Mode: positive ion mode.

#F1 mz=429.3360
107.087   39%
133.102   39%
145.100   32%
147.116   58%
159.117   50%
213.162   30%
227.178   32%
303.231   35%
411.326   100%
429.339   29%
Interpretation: [M+H-2H2O]+ of C28H48O5; a weak lead is CC(CCCC(C)C1CCC2C3C(O)CC4CC(O)CCC4(C)C3CC(O)C12C)CC(=O)O or something close to it. Class: Steroids and steroid derivatives. Confidence 0.51. Eluted at 6.3 min.
Peak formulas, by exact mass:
- 429.339 precursor
- 411.326 C28H43O2+
- 303.231 C20H31O2+
- 227.178 C17H23+
- 213.162 C16H21+
- 159.117 C12H15+
- 147.116 C11H15+
- 145.100 C11H13+
- 133.102 C10H13+

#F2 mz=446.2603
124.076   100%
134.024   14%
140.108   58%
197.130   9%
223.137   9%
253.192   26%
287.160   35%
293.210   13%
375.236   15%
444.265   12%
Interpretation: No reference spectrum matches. No formula scored well. Small ions: 140.108 C8H14NO+, 124.076 C7H10NO+. Eluted at 4.4 min.

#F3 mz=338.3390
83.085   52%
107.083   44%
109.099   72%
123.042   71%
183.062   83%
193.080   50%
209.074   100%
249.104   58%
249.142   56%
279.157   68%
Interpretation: Ion formula probably C22H44NO+. This spectrum alone may not be enough to confirm it. Some main peaks are unassigned, so the spectrum may be mixed. Eluted at 9.8 min.

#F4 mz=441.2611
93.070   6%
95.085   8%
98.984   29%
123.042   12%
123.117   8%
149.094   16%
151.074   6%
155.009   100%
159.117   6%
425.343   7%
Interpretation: C20H42O8P+; most likely C20H41O8P as [M+H]+. No structure assigned. Confidence 0.73. Eluted at 6.3 min.
Peak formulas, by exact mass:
- 159.117 C12H15+
- 155.009 C3H8O5P+
- 151.074 C9H11O2+
- 123.117 C9H15+
- 98.984 H4O4P+
- 95.085 C7H11+
- 93.070 C7H9+

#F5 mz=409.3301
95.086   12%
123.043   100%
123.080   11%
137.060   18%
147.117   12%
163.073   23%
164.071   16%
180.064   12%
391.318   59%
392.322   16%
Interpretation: Ion formula probably C25H45O4+. Confidence 0.80. Eluted at 7.1 min.
Peak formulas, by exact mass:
- 391.318 C25H43O3+
- 147.117 C11H15+
- 137.060 C8H9O2+
- 123.080 C8H11O+
- 123.043 C7H7O2+
- 95.086 C7H11+

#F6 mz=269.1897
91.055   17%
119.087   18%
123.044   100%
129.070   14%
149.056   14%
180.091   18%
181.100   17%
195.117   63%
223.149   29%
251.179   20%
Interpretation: Ion formula probably C19H25O+. Confidence 0.77. Eluted at 4.8 min.
Peak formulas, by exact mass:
- 251.179 C19H23+
- 223.149 C17H19+
- 195.117 C15H15+
- 181.100 C14H13+
- 129.070 C10H9+
- 91.055 C7H7+

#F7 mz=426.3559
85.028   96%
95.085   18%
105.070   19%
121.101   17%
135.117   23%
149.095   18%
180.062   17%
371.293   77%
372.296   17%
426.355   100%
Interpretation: The ion is C25H48NO4+. Class: Fatty Acyls. A better scan would help confirm this. Confidence 0.96. Eluted at 6.9 min.
Peak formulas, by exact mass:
- 426.355 precursor
- 149.095 C10H13O+
- 135.117 C10H15+
- 121.101 C9H13+
- 105.070 C8H9+
- 95.085 C7H11+
- 85.028 C4H5O2+

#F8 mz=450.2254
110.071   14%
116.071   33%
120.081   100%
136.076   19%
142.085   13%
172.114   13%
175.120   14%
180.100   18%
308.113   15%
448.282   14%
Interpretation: Ion formula probably C22H32N3O7+. A better scan would help confirm this. Confidence 0.68. Eluted at 4.0 min.
Peak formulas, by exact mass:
- 308.113 C15H18NO6+
- 180.100 C10H14NO2+
- 142.085 C7H12NO2+
- 136.076 C8H10NO+
- 120.081 C8H10N+
- 116.071 C5H10NO2+
- 110.071 C5H8N3+

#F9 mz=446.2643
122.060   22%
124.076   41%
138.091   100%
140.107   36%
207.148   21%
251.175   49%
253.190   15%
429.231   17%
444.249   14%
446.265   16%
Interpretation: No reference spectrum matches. No formula scored well. Small ions: 140.107 C8H14NO+, 122.060 C7H8NO+. Eluted at 5.1 min.

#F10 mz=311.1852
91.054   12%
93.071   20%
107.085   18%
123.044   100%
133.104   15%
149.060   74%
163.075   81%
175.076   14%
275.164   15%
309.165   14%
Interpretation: Ion formula probably C17H27O5+. Confidence 0.88. Eluted at 4.6 min.
Peak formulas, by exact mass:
- 275.164 C17H23O3+
- 163.075 C10H11O2+
- 149.060 C9H9O2+
- 123.044 C7H7O2+
- 107.085 C8H11+
- 91.054 C7H7+

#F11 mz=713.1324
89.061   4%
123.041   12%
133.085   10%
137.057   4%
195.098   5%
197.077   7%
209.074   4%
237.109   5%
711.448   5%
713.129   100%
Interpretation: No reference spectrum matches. No formula scored well. Small ions: 89.061 C4H9O2+. Possible markers: 89.061 (polyethylene glycol unit). Eluted at 9.1 min.

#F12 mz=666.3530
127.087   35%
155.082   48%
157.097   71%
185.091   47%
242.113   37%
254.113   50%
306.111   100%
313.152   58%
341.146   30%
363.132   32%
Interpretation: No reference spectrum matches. No formula scored well. Small ions: 127.087 C6H11N2O+. Eluted at 5.9 min.

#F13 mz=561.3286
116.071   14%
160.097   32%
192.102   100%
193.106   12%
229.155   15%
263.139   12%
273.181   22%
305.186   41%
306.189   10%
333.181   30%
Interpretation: C29H45N4O7+; most likely C29H44N4O7 as [M+H]+. No structure assigned. Confidence 0.89. Eluted at 4.1 min.
Peak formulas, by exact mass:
- 333.181 C18H25N2O4+
- 305.186 C17H25N2O3+
- 273.181 C13H25N2O4+
- 263.139 C14H19N2O3+
- 229.155 C11H21N2O3+
- 192.102 C11H14NO2+
- 160.097 C7H14NO3+
- 116.071 C5H10NO2+

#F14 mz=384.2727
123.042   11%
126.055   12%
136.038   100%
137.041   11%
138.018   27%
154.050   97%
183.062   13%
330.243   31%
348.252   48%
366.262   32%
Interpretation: C21H38NO5+; most likely C21H37NO5 as [M+H]+. No structure assigned. Confidence 0.82. Eluted at 7.5 min.
Peak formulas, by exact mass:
- 366.262 C21H36NO4+
- 348.252 C21H34NO3+
- 330.243 C21H32NO2+
- 154.050 C7H8NO3+
- 138.018 C6H4NO3+
- 136.038 C7H6NO2+
- 126.055 C6H8NO2+

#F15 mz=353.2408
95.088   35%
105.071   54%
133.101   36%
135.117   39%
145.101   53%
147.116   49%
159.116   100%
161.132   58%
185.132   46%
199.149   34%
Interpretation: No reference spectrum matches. No formula scored well. Small ions: 161.132 C12H17+, 147.116 C11H15+, 145.101 C11H13+, 135.117 C10H15+, 133.101 C10H13+, 105.071 C8H9+. Eluted at 4.9 min.

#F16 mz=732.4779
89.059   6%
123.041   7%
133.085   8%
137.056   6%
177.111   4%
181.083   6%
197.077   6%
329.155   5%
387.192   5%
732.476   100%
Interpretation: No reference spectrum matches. No formula scored well. Small ions: 89.059 C4H9O2+. Possible markers: 89.059 (polyethylene glycol unit). Eluted at 9.2 min.

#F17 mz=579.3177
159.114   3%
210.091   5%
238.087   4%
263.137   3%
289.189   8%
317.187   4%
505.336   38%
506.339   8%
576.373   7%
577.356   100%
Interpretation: Ion formula probably C32H43N4O6+. Some main peaks are unassigned, so the spectrum may be mixed. Eluted at 5.4 min.

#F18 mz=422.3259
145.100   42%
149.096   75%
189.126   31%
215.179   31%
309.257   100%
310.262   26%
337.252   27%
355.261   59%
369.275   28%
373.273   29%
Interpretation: [M+NH4]+ of C25H40O4; probably methyl (3alpha)-3-hydroxy-12-oxocholan-24-oate, COC(=O)CCC(C)C1CCC2C3CCC4CC(O)CCC4(C)C3CC(=O)C12C or a near isomer. Class: Steroids and steroid derivatives. Confidence 0.84. Eluted at 6.7 min.
Peak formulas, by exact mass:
- 373.273 C24H37O3+
- 355.261 C24H35O2+
- 337.252 C24H33O+
- 309.257 C23H33+
- 215.179 C16H23+
- 189.126 C13H17O+
- 149.096 C10H13O+
- 145.100 C11H13+
Structure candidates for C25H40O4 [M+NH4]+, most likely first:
- methyl (3alpha)-3-hydroxy-12-oxocholan-24-oate, COC(=O)CCC(C)C1CCC2C3CCC4CC(O)CCC4(C)C3CC(=O)C12C (0.26)
- COC1CCC2(C)C(CCC3C2CC(=O)C2(C)C(C(C)CCC(=O)O)CCC32)C1 (0.16)
- COC(=O)CCC(C)C1CCC2C3CCC4CCCCC4(C)C3C(O)C(=O)C12C (0.04)
- other (0.54)

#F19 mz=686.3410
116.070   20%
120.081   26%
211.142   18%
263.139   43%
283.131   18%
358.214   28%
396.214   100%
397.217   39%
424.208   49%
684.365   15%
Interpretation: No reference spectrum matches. No formula scored well. Small ions: 120.081 C8H10N+, 116.070 C5H10NO2+. Possible markers: 120.081 (phenylalanine immonium). Eluted at 4.5 min.

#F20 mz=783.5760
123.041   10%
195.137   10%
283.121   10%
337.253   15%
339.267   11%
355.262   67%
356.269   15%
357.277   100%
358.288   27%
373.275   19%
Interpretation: Ion formula probably C48H79O8+. Confidence 0.62. Eluted at 6.1 min.
Peak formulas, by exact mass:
- 373.275 C24H37O3+
- 357.277 C24H37O2+
- 356.269 C24H36O2+•
- 355.262 C24H35O2+
- 339.267 C24H35O+
- 337.253 C24H33O+
- 195.137 C12H19O2+

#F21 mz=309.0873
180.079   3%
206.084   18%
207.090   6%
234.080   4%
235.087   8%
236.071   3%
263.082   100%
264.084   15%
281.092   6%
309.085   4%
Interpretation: Likely Flazin, O=C(O)c1cc2c([nH]c3ccccc32)c(-c2ccc(CO)o2)n1 (C17H12N2O4, [M+H]+). Class: Harmala alkaloids. Confidence 0.81. Eluted at 4.2 min.
Peak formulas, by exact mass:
- 309.085 precursor
- 281.092 C16H13N2O3+
- 263.082 C16H11N2O2+
- 235.087 C15H11N2O+
- 206.084 C14H10N2+•
Structure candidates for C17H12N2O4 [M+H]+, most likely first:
- Flazin, O=C(O)c1cc2c([nH]c3ccccc32)c(-c2ccc(CO)o2)n1 (0.81)
- other (0.19)

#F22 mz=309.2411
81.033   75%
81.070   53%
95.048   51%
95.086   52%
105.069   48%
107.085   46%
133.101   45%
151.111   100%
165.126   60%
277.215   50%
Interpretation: Likely the lipid FA 18:3;O methyl ester (C19H32O3, [M+H]+). Confidence 0.78. Eluted at 7.7 min.
Peak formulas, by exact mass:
- 277.215 C18H29O2+
- 151.111 C10H15O+
- 133.101 C10H13+
- 107.085 C8H11+
- 105.069 C8H9+
- 95.086 C7H11+
- 81.070 C6H9+
- 81.033 C5H5O+

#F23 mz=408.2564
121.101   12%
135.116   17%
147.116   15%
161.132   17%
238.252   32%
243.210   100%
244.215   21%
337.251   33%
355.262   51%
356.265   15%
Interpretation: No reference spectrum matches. No formula scored well. Small ions: 161.132 C12H17+, 147.116 C11H15+, 135.116 C10H15+, 121.101 C9H13+. Eluted at 6.1 min.

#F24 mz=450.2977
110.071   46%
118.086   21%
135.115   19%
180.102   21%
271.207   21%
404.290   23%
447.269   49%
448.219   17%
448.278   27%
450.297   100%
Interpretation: Ion formula probably C24H40N3O5+. A better scan would help confirm this. Eluted at 4.4 min.

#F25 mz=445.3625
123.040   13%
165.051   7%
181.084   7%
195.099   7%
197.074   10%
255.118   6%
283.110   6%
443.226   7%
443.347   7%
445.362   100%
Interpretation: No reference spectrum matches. No formula scored well. Eluted at 8.8 min.

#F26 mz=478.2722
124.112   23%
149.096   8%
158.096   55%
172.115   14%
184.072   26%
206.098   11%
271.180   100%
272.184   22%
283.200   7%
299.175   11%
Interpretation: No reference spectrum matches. Candidate ion formulas, none certain: C25H40N3O4S+ 0.10. Small ions: 158.096 C11H12N+, 124.112 C8H14N+. Eluted at 6.0 min.

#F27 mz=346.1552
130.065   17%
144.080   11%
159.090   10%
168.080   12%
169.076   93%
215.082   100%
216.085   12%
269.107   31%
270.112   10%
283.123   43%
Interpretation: Tentatively O=C(O)C1Cc2c([nH]c3ccccc23)C(Cc2c[nH]c3ccccc23)N1 (C21H19N3O2, [M+H]+). Confidence 0.59. Eluted at 4.1 min.
Peak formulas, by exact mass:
- 283.123 C20H15N2+
- 269.107 C19H13N2+
- 215.082 C12H11N2O2+
- 169.076 C11H9N2+
- 168.080 C12H10N+
- 144.080 C10H10N+
- 130.065 C9H8N+
Structure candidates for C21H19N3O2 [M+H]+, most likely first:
- O=C(O)C1Cc2c([nH]c3ccccc23)C(Cc2c[nH]c3ccccc23)N1 (0.59)
- O=C(O)C1Cc2c([nH]c3ccccc23)C(Cc2cc3ccccc3[nH]2)N1 (0.04)
- other (0.37)

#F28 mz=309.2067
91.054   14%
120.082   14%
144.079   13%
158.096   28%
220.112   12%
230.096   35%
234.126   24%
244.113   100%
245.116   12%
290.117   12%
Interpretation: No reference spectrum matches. No formula scored well. Small ions: 158.096 C11H12N+, 91.054 C7H7+. Eluted at 3.9 min.

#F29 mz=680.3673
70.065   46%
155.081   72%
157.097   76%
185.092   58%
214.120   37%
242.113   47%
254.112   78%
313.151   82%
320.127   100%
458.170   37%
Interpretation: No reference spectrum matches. No formula scored well. Small ions: 70.065 C4H8N+. Possible markers: 70.065 (proline immonium). Eluted at 6.3 min.

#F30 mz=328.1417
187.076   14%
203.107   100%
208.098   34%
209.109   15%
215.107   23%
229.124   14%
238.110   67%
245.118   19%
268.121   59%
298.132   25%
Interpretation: Likely calcium adduct ion: CaC14H26NO5+. Confidence 0.55. Eluted at 5.2 min.

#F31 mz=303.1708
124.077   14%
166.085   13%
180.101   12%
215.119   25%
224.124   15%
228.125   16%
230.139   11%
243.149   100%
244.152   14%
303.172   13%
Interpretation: C17H23N2O3+; most likely C17H22N2O3 as [M+H]+. No structure assigned. A better scan would help confirm this. Confidence 0.85. Eluted at 5.0 min.
Peak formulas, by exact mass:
- 303.172 precursor
- 243.149 C15H19N2O+
- 228.125 C14H16N2O+•
- 180.101 C10H14NO2+
- 166.085 C9H12NO2+
Structure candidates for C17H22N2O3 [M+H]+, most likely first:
- CCC1=C(C)C(=O)NC1=Cc1[nH]c(C)c(CCC(=O)O)c1C (0.16)
- CCC1=C(CC)C(=Cc2[nH]cc(CCC(=O)O)c2C)NC1=O (0.03)
- CCC1=C(C)C(=O)NC1=Cc1cc(C)c(CCCC(=O)O)[nH]1 (0.03)
- other (0.78)

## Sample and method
Source: Mus musculus
Acquired on: maXis
Preparation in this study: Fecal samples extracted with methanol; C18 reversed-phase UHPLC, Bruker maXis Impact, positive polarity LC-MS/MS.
Run details: material: feces; method: C18 RP-UHPLC, positive mode, maXis Impact; extract: methanol
Project: SEED Mouse Fecal
Tags: mouse, fecal, SEED
Accession: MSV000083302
